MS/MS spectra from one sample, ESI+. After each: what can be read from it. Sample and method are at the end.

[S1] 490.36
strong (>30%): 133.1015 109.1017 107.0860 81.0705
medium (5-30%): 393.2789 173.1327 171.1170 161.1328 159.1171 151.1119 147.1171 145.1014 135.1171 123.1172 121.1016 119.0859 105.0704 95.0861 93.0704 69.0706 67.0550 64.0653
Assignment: Ion formula C30H49O5+; adduct and structure open. What was isolated is the M+1 isotope of that ion. Confidence 0.93. Retention time: 351 s.

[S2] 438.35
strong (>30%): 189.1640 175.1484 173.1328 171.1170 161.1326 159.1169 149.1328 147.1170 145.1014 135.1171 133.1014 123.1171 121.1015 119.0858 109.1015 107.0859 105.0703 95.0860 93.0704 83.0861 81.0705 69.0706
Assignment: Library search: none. No confident formula. Fragments with one fitting formula: 173.1328 C13H17+, 171.1170 C13H15+, 161.1326 C12H17+, 159.1169 C12H15+, 149.1328 C11H17+, 147.1170 C11H15+, 145.1014 C11H13+, 135.1171 C10H15+, 123.1171 C9H15+, 119.0858 C9H11+, 109.1015 C8H13+, 107.0859 C8H11+, 105.0703 C8H9+, 95.0860 C7H11+, 93.0704 C7H9+, 83.0861 C6H11+, 81.0705 C6H9+, 69.0706 C5H9+. Retention time: 352 s.

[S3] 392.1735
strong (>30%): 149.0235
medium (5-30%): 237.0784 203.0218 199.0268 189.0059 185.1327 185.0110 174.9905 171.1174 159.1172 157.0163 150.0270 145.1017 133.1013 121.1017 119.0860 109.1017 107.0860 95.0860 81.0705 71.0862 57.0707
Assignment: Probably not a sample metabolite as such: calcium adduct ion, CaC17H28N4O4+. This scan alone may not settle the call. Confidence 0.72. Retention time: 353 s.

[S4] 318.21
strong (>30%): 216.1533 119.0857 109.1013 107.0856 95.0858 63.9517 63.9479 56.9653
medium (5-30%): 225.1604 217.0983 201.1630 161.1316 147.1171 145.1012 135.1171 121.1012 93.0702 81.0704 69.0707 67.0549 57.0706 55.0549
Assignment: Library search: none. No confident formula. Fragments with one fitting formula: 109.1013 C8H13+, 107.0856 C8H11+, 95.0858 C7H11+, 93.0702 C7H9+, 81.0704 C6H9+, 67.0549 C5H7+, 57.0706 C4H9+, 55.0549 C4H7+. Retention time: 353 s.

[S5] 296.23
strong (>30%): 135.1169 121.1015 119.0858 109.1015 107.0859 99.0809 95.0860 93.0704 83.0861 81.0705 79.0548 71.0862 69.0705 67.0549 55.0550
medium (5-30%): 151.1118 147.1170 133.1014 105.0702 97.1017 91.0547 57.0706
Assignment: Ion formula C18H31O3+; adduct and structure open. What was isolated is the M+1 isotope of that ion. Confidence 0.98. Retention time: 354 s.

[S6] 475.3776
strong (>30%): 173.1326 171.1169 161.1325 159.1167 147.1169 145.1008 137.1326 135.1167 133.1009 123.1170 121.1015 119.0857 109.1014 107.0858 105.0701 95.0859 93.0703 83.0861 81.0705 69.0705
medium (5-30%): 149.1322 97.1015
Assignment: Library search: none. No confident formula. Fragments with one fitting formula: 173.1326 C13H17+, 171.1169 C13H15+, 161.1325 C12H17+, 159.1167 C12H15+, 149.1322 C11H17+, 147.1169 C11H15+, 137.1326 C10H17+, 135.1167 C10H15+, 123.1170 C9H15+, 119.0857 C9H11+, 109.1014 C8H13+, 107.0858 C8H11+, 105.0701 C8H9+, 97.1015 C7H13+, 95.0859 C7H11+, 93.0703 C7H9+, 83.0861 C6H11+, 81.0705 C6H9+, 69.0705 C5H9+. Retention time: 354 s.

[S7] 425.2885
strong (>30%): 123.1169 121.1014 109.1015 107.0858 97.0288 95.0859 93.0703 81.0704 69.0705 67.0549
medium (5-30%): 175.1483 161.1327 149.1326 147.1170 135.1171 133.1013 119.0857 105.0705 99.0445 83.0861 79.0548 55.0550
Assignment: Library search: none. No confident formula. Fragments with one fitting formula: 161.1327 C12H17+, 149.1326 C11H17+, 147.1170 C11H15+, 135.1171 C10H15+, 123.1169 C9H15+, 119.0857 C9H11+, 109.1015 C8H13+, 107.0858 C8H11+, 105.0705 C8H9+, 99.0445 C5H7O2+, 97.0288 C5H5O2+, 95.0859 C7H11+, 93.0703 C7H9+, 83.0861 C6H11+, 81.0704 C6H9+, 79.0548 C6H7+, 69.0705 C5H9+, 67.0549 C5H7+, 55.0550 C4H7+. Retention time: 354 s.

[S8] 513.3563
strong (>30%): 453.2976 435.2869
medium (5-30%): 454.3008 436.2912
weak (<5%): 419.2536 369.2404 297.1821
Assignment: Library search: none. No confident formula. Retention time: 357 s.

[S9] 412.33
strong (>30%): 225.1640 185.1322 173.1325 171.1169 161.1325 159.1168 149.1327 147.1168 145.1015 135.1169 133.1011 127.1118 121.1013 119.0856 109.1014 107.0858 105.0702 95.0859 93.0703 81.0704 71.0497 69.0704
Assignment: Ion formula probably C28H43O2+. What was isolated is the M+1 isotope of that ion. Confidence 0.84. Retention time: 358 s.

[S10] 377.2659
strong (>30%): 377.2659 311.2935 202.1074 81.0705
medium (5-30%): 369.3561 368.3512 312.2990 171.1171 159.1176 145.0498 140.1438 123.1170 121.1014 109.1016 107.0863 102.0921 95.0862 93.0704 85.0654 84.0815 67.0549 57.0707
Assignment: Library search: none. No confident formula. Fragments with one fitting formula: 171.1171 C13H15+, 159.1176 C12H15+, 145.0498 C6H9O4+, 140.1438 C9H18N+, 123.1170 C9H15+, 109.1016 C8H13+, 107.0863 C8H11+, 102.0921 C5H12NO+, 95.0862 C7H11+, 93.0704 C7H9+, 85.0654 C5H9O+, 84.0815 C5H10N+, 81.0705 C6H9+, 67.0549 C5H7+. Retention time: 360 s.

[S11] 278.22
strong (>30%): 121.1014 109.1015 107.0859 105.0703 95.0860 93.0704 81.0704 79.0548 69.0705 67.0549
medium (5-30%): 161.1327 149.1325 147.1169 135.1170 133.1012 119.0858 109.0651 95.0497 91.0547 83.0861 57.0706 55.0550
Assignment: Ion formula probably C18H29O2+. What was isolated is the M+1 isotope of that ion. Confidence 0.51. Retention time: 360 s.

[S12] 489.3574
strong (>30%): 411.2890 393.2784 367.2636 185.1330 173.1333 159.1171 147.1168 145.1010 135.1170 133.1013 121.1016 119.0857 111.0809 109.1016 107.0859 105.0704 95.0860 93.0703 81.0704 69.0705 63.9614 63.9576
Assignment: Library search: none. No confident formula. Fragments with one fitting formula: 173.1333 C13H17+, 159.1171 C12H15+, 147.1168 C11H15+, 145.1010 C11H13+, 135.1170 C10H15+, 119.0857 C9H11+, 111.0809 C7H11O+, 109.1016 C8H13+, 107.0859 C8H11+, 105.0704 C8H9+, 95.0860 C7H11+, 93.0703 C7H9+, 81.0704 C6H9+, 69.0705 C5H9+. Retention time: 360 s.

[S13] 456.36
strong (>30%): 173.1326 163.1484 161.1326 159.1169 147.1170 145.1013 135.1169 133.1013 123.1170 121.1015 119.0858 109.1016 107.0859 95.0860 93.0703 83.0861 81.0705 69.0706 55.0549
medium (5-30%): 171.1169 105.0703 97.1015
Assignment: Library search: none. No confident formula. Fragments with one fitting formula: 173.1326 C13H17+, 171.1169 C13H15+, 163.1484 C12H19+, 161.1326 C12H17+, 159.1169 C12H15+, 147.1170 C11H15+, 145.1013 C11H13+, 135.1169 C10H15+, 123.1170 C9H15+, 119.0858 C9H11+, 109.1016 C8H13+, 107.0859 C8H11+, 105.0703 C8H9+, 97.1015 C7H13+, 95.0860 C7H11+, 93.0703 C7H9+, 83.0861 C6H11+, 81.0705 C6H9+, 69.0706 C5H9+, 55.0549 C4H7+. Retention time: 361 s.

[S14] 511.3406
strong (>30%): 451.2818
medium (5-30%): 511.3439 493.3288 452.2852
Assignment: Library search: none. No confident formula. Retention time: 361 s.

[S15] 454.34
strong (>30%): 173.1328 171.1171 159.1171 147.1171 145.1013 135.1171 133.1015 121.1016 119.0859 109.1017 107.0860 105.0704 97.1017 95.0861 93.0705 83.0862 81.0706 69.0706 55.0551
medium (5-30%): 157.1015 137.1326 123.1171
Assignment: Ion formula C30H45O3+; adduct and structure open. What was isolated is the M+1 isotope of that ion. Confidence 0.96. Retention time: 361 s.

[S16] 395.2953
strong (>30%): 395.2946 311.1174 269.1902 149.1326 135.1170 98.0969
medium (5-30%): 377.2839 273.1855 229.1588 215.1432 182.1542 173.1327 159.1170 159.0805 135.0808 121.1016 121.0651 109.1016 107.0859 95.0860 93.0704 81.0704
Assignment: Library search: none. No confident formula. Fragments with one fitting formula: 173.1327 C13H17+, 159.1170 C12H15+, 149.1326 C11H17+, 135.1170 C10H15+, 135.0808 C9H11O+, 121.0651 C8H9O+, 109.1016 C8H13+, 107.0859 C8H11+, 98.0969 C6H12N+, 95.0860 C7H11+, 93.0704 C7H9+, 81.0704 C6H9+. Retention time: 362 s.

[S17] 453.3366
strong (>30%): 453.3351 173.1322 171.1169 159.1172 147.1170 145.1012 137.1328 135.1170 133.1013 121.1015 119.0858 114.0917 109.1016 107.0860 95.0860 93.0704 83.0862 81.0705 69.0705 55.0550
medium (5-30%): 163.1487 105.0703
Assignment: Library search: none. No confident formula. Fragments with one fitting formula: 173.1322 C13H17+, 171.1169 C13H15+, 163.1487 C12H19+, 159.1172 C12H15+, 147.1170 C11H15+, 145.1012 C11H13+, 137.1328 C10H17+, 135.1170 C10H15+, 119.0858 C9H11+, 114.0917 C6H12NO+, 109.1016 C8H13+, 107.0860 C8H11+, 105.0703 C8H9+, 95.0860 C7H11+, 93.0704 C7H9+, 83.0862 C6H11+, 81.0705 C6H9+, 69.0705 C5H9+. Retention time: 363 s.

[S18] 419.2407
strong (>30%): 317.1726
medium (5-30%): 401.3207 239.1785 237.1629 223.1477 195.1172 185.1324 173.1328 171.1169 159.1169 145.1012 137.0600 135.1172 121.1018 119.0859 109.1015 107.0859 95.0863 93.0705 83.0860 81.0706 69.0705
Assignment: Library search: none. No confident formula. Fragments with one fitting formula: 173.1328 C13H17+, 171.1169 C13H15+, 159.1169 C12H15+, 145.1012 C11H13+, 135.1172 C10H15+, 119.0859 C9H11+, 109.1015 C8H13+, 107.0859 C8H11+, 95.0863 C7H11+, 93.0705 C7H9+, 83.0860 C6H11+, 81.0706 C6H9+, 69.0705 C5H9+. Retention time: 364 s.

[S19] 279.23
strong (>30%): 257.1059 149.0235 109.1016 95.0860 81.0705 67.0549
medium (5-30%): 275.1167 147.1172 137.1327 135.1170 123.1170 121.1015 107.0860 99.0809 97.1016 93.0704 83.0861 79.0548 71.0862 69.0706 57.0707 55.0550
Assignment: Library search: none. No confident formula. Fragments with one fitting formula: 99.0809 C6H11O+, 97.1016 C7H13+, 83.0861 C6H11+, 79.0548 C6H7+, 71.0862 C5H11+, 69.0706 C5H9+, 67.0549 C5H7+. Retention time: 364 s.

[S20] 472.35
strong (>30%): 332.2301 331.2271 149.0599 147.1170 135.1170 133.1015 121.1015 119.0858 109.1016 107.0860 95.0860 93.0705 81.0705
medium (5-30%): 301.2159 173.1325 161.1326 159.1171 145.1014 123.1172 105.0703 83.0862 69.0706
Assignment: Ion C30H47O4+, likely [M+H]+ of C30H46O4; structure open. What was isolated is the M+1 isotope of that ion. Confidence 0.77. Retention time: 364 s.

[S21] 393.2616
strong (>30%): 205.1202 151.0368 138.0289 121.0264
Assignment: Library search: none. No confident formula. Retention time: 364 s.

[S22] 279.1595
strong (>30%): 149.0237 95.0861 81.0706 67.0550
medium (5-30%): 257.1060 147.1172 135.1173 133.1015 123.1172 121.1017 109.1017 107.0860 99.0810 93.0706 91.0549 85.1019 83.0863 79.0550 71.0863 69.0706 57.0708 55.0551
Assignment: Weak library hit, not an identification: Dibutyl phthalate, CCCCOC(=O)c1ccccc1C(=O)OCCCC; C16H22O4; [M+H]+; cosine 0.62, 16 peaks. No confident formula. Fragments with one fitting formula: 147.1172 C11H15+, 135.1173 C10H15+, 123.1172 C9H15+, 109.1017 C8H13+, 107.0860 C8H11+, 99.0810 C6H11O+, 95.0861 C7H11+, 93.0706 C7H9+, 91.0549 C7H7+, 85.1019 C6H13+, 83.0863 C6H11+, 81.0706 C6H9+, 79.0550 C6H7+, 71.0863 C5H11+, 69.0706 C5H9+, 67.0550 C5H7+. Retention time: 366 s.

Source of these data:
Source: Euphorbiaceae
Acquired on: Q-Exactive Plus
Preparation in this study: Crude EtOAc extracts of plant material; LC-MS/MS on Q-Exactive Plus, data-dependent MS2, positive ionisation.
Method: Q-Exactive Plus, ddMS2, positive mode
Setting: New Caledonia
Extract: ethyl acetate
Material: plant crude extract
Title: New Caledonian Euphorbiaceae part2
Repository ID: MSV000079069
